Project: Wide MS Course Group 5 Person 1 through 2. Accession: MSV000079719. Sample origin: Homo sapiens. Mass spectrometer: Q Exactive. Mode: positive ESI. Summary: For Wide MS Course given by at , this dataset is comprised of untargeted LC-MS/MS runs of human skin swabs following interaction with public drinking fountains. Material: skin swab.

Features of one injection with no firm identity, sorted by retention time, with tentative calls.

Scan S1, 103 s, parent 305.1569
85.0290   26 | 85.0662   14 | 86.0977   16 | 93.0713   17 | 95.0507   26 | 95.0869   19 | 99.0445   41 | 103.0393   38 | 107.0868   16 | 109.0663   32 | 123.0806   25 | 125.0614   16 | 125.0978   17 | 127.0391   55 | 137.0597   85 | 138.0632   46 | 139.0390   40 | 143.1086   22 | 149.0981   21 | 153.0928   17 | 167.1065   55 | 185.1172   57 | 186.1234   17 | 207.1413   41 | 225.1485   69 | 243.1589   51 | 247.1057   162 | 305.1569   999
Ion formula C12H26NaO7+; adduct and structure open. This ion alone may not settle the call.

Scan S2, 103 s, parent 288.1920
86.0605   51 <C4H8NO+> | 111.0444   110 <C6H7O2+> | 113.0712   287 <C5H9N2O+> | 115.0868   55 <C5H11N2O+> | 123.0442   276 <C7H7O2+> | 127.0393   34 | 130.1225   37 | 135.0441   392 <C8H7O2+> | 136.0473   34 | 139.0390   284 <C7H7O3+> | 140.1070   173 <C8H14NO+> | 143.1175   37 | 149.0233   59 <C8H5O3+> | 151.0390   151 <C8H7O3+> | 159.0765   33 | 163.0388   78 | 182.1540   110 <C11H20NO+> | 225.1597   819 <C12H21N2O2+ (loss of CH5NO2)> | 226.1630   140 | 227.1759   63 <C12H23N2O2+ (loss of CH3NO2)> | 231.0650   55 | 253.1545   190 <C13H21N2O3+ (loss of H2O + NH3)> | 254.1359   61 | 259.0600   66 | 261.0754   45 | 271.1649   999 <C13H23N2O4+ (loss of NH3)> | 272.1683   185 | 288.1912   96 <precursor>
Likely formula C13H25N3O4 ([M+H]+, ion C13H26N3O4+). Class: Carboxylic acids and derivatives.
Candidates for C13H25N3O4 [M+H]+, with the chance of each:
  Citrulline-C7:0, CCCCCCC(=O)NC(CCCNC(N)=O)C(=O)O (in silico) 0.10
  not listed 0.90

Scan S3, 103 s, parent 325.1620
95.0609   17 | 99.0442   15 | 99.0809   11 | 110.0716   41 | 253.1546   17 | 262.1542   34 | 265.1052   17 | 265.1416   67 <C13H22NaO4+ (loss of C2H4O2)> | 266.1438   13 | 267.1187   19 | 280.1653   500 | 281.1715   34 | 282.1821   15 | 307.1518   90 <C15H24NaO5+ (loss of H2O)> | 308.1539   23 | 309.1658   18 | 325.1616   999 <precursor>
Likely formula C15H26O6 ([M+Na]+, ion C15H26NaO6+). This scan alone may not settle the call.

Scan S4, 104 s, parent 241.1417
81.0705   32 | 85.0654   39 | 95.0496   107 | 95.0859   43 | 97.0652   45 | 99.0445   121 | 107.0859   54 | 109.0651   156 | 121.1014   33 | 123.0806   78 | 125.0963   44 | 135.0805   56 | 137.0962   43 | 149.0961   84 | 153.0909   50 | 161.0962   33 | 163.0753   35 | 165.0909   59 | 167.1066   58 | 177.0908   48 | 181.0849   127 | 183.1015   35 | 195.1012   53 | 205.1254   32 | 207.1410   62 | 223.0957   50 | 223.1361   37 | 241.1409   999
Neutral losses: C2H6O to 195.1012. Fragments with one fitting formula: 149.0961 C10H13O+, 137.0962 C9H13O+, 135.0805 C9H11O+, 125.0963 C8H13O+, 121.1014 C9H13+, 85.0654 C5H9O+. Formula: undetermined. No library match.

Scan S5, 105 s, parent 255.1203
81.0706   25 <C6H9+> | 93.0705   28 <C7H9+> | 95.0496   47 <C6H7O+> | 95.0860   26 <C7H11+> | 97.0652   33 <C6H9O+> | 99.0445   60 <C5H7O2+> | 107.0859   27 <C8H11+> | 109.0652   65 <C7H9O+> | 111.0808   44 <C7H11O+> | 123.0450   24 <C7H7O2+> | 123.0807   41 | 125.0597   26 <C7H9O2+> | 135.0806   46 <C9H11O+> | 137.0600   30 <C8H9O2+> | 139.0390   25 <C7H7O3+> | 149.0965   34 <C10H13O+> | 151.0757   30 <C9H11O2+> | 165.0895   48 <C8H14NaO2+ (loss of C3H6O3)> | 169.0863   37 <C9H13O3+ (loss of C2H7NaO2)> | 177.0912   29 <C11H13O2+ (loss of H7NaO3)> | 181.0854   25 <C10H13O3+ (loss of CH7NaO2)> | 183.0993   125 <C8H16NaO3+ (loss of C3H4O2)> | 195.1002   40 <C9H16NaO3+ (loss of C2H4O2)> | 219.1016   25 | 225.1101   30 <C10H18NaO4+ (loss of CH2O)> | 237.1141   76 | 239.1257   47 | 255.1200   999 <precursor>
Best ion formula, uncertain: C11H20NaO5+. The call may need more than this one scan.

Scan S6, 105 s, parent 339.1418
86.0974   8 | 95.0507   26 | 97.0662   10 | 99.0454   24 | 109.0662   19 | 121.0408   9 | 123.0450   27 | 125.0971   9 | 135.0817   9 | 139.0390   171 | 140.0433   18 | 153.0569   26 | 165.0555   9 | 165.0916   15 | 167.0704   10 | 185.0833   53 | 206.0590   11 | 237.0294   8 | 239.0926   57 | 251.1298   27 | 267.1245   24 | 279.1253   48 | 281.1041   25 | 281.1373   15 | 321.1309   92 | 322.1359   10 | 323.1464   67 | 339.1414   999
Neutral losses: H2O to 321.1309. Fragments with one fitting formula: 165.0916 C10H13O2+, 139.0390 C7H7O3+. Formula: undetermined. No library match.

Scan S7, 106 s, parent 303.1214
137.0597   999 <C8H9O2+> | 138.0629   106 | 151.0389   29 | 185.1170   30
Best ion formula, uncertain: C17H19O5+. This scan alone may not settle the call.

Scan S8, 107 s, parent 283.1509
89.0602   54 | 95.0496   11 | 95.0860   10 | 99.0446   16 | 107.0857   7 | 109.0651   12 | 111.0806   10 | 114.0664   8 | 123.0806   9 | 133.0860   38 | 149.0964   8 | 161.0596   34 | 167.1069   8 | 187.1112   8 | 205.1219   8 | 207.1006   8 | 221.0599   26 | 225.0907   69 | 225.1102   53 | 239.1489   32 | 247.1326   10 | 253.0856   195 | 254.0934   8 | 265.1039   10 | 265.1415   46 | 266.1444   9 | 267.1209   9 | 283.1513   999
Best ion formula, uncertain: C13H24NaO5+.

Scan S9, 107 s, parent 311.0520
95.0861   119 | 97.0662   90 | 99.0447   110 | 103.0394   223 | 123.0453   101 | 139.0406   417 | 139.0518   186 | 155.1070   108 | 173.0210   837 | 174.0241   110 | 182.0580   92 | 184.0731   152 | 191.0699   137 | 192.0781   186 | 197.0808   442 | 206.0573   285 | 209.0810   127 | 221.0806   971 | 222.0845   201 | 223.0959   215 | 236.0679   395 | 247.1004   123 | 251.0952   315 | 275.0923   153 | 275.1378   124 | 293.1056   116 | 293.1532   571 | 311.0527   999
Ion formula C15H12NaO6+; adduct and structure open. This ion alone may not settle the call.

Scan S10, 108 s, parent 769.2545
123.0442   480 <C7H7O2+> | 124.0474   37 | 139.0389   999 <C7H7O3+> | 140.0421   76 | 147.0439   129 <C9H7O2+> | 151.0389   36 | 153.0545   90 <C8H9O3+> | 165.0545   223 <C9H9O3+> | 166.0581   21 | 169.0494   22 | 170.0571   33 | 185.0807   811 <C9H13O4+> | 186.0841   87 | 197.0806   26 | 207.0649   64 <C11H11O4+> | 263.0911   26 | 273.0756   30 | 281.1016   22 | 291.0858   410 <C15H15O6+> | 292.0892   71
Best ion formula, uncertain: C35H45O19+.

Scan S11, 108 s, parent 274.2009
88.0398   59 <C3H6NO2+> | 95.0496   184 <C6H7O+> | 95.0860   130 <C7H11+> | 97.1015   40 | 99.0445   131 <C5H7O2+> | 109.0651   74 <C7H9O+> | 116.0344   999 <C4H6NO3+> | 123.0442   202 <C7H7O2+> | 123.0803   61 | 124.0475   118 | 132.0670   45 | 139.0389   45 <C7H7O3+> | 140.1069   215 <C8H14NO+> | 144.0808   119 <C10H10N+> | 153.0909   235 | 155.0701   76 | 159.0914   92 | 162.0396   618 | 169.1221   57 <C10H17O2+> | 188.0707   65 | 197.1171   69 <C11H17O3+ (loss of C3H11NO)> | 202.0860   100 | 211.1360   154 | 214.1436   49 <C11H20NO3+ (loss of C3H8O)> | 217.1009   42 | 230.1385   95 <C11H20NO4+ (loss of C3H8)> | 232.1580   73 | 241.1105   59
Best ion formula, uncertain: C14H28NO4+. This scan alone may not settle the call.

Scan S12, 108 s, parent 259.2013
99.0808   35 | 100.0397   52 <C4H6NO2+> | 146.0448   121 | 156.1382   999 <C9H18NO+> | 157.1417   118
Best ion formula, uncertain: C13H27N2O3+.
Candidates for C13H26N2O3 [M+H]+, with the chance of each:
  2-[3-(hexanoylamino)propyl-dimethylazaniumyl]acetate, CCCCCC(=O)NCCC[N+](C)(C)CC(=O)[O-] 0.44
  not listed 0.56

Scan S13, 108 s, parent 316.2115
81.0340   25 | 81.0704   48 <C6H9+> | 84.0813   35 | 102.0917   999 <C5H12NO+> | 103.0949   63 | 115.0391   48 <C5H7O3+> | 123.1169   221 <C9H15+> | 124.1202   26 | 128.1070   39 | 159.1125   21 | 170.0572   55 | 185.0806   46 <C9H13O4+> | 194.0573   20 | 197.0806   43 | 199.1326   22 | 200.1027   35 | 221.0805   22 | 263.0910   70 | 281.1016   21 | 316.2115   510 <precursor>
Likely formula C16H29NO5 ([M+H]+, ion C16H30NO5+).
Candidates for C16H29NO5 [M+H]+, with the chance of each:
  COC(=O)CCC(=O)OCCN1C(C)(C)CC(O)CC1(C)C 0.11
  CC1(C)CC(OC(=O)CCCC(=O)O)CC(C)(C)N1CCO (in silico) 0.03
  COC(=O)CCC(=O)OC1CC(C)(C)N(CCO)C(C)(C)C1 (in silico) 0.03
  not listed 0.83

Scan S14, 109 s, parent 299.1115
81.0341   477 <C5H5O+> | 89.0602   241 <C4H9O2+> | 95.0496   151 <C6H7O+> | 99.0444   128 <C5H7O2+> | 109.0651   106 <C7H9O+> | 123.0420   124 | 133.0860   170 <C6H13O3+> | 170.0571   119 <C8H10O4+•> | 182.0572   315 <C9H10O4+•> | 185.0806   116 <C9H13O4+> | 192.0779   124 <C11H12O3+•> | 194.0572   234 <C10H10O4+•> | 197.0807   799 <C10H13O4+> | 198.0845   123 | 206.0574   158 <C11H10O4+•> | 209.0806   158 <C11H13O4+ (loss of C3H6O3)> | 220.0724   144 <C12H12O4+•> | 221.0804   267 <C12H13O4+ (loss of C2H6O3)> | 223.0959   191 <C12H15O4+ (loss of C2H4O3)> | 235.0962   131 <C13H15O4+ (loss of CH2O2 + H2O)> | 239.1252   353 | 251.0950   261 | 263.0911   999 <C14H15O5+ (loss of 2 H2O)> | 264.0947   211 | 281.1057   278 | 281.1407   253 | 283.1754   108 | 299.1142   523 <precursor>
Ion formula C14H19O7+; adduct and structure open. This scan alone may not settle the call.

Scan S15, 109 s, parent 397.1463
104.1073   12 | 133.0510   5 | 167.0702   49 <C9H11O3+> | 184.0732   14 | 185.0420   41 <C6H10NaO5+> | 219.0627   7 <C10H12NaO4+> | 234.0649   5 | 234.0860   117 <C11H15NaO4+•> | 235.0936   149 <C11H16NaO4+> | 236.0974   20 | 337.1768   7 | 345.1390   5 | 366.1292   9 | 367.1342   10 | 397.1463   999 <precursor>
[M+Na]+ of C17H26O9; a weak lead is Dihydrosyringin, COc1cc(CCCO)cc(OC)c1OC1OC(CO)C(O)C(O)C1O or something close to it. Class: Organooxygen compounds.
Candidates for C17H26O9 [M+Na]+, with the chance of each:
  Dihydrosyringin, COc1cc(CCCO)cc(OC)c1OC1OC(CO)C(O)C(O)C1O 0.52
  not listed 0.48

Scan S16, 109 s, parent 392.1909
85.0290   42 <C4H5O2+> | 107.0495   113 <C7H7O+> | 135.0805   63 <C9H11O+> | 149.0233   320 <C8H5O3+> | 150.0267   58 | 163.0753   355 <C10H11O2+> | 164.0786   45 | 167.0341   34 | 167.0702   658 <C9H11O3+> | 168.0736   72 | 195.1015   339 <C11H15O3+> | 196.1049   50 | 213.1121   999 <C11H17O4+> | 214.1153   150 | 231.0650   44
[M+NH4]+ of C17H26O9; a weak lead is Dihydrosyringin, COc1cc(CCCO)cc(OC)c1OC1OC(CO)C(O)C(O)C1O or something close to it.
Candidates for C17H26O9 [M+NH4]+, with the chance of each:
  Dihydrosyringin, COc1cc(CCCO)cc(OC)c1OC1OC(CO)C(O)C(O)C1O 0.62
  not listed 0.38

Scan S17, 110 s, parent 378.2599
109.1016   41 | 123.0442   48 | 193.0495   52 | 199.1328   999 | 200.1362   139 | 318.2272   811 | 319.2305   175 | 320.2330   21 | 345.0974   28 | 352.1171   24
Formula candidates: C17H36N3O6+ 0.20. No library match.

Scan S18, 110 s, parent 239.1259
95.0496   176 <C6H7O+> | 95.0859   74 <C7H11+> | 97.0652   74 <C6H9O+> | 99.0445   203 <C5H7O2+> | 107.0858   85 <C8H11+> | 109.0651   107 <C7H9O+> | 111.0807   100 <C7H11O+> | 123.0806   149 | 125.0598   64 <C7H9O2+> | 135.0805   94 <C9H11O+> | 137.0960   67 <C9H13O+> | 141.0910   66 <C8H13O2+ (loss of C3H7NaO2)> | 153.0930   76 | 161.0960   69 <C11H13O+ (loss of H7NaO3)> | 163.0752   91 | 163.1118   99 <C11H15O+ (loss of H5NaO3)> | 165.0909   109 <C10H13O2+ (loss of CH7NaO2)> | 177.0909   67 | 179.0701   89 | 179.1065   107 <C11H15O2+ (loss of H5NaO2)> | 181.0494   95 | 181.0853   87 | 193.0842   92 <C9H14NaO3+ (loss of C2H6O)> | 205.1256   66 | 221.1164   133 | 223.0960   63 | 223.1362   77 | 239.1254   999 <precursor>
Best ion formula, uncertain: C11H20NaO4+. The call may need more than this one scan.

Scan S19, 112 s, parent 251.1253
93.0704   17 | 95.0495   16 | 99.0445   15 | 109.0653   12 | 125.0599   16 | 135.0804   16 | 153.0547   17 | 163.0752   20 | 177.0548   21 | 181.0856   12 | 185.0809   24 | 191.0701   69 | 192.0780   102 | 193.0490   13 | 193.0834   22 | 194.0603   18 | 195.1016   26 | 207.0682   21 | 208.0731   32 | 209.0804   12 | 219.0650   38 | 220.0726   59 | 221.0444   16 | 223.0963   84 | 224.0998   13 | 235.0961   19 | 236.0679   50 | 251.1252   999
Likely formula C12H20O4 ([M+Na]+, ion C12H20NaO4+).
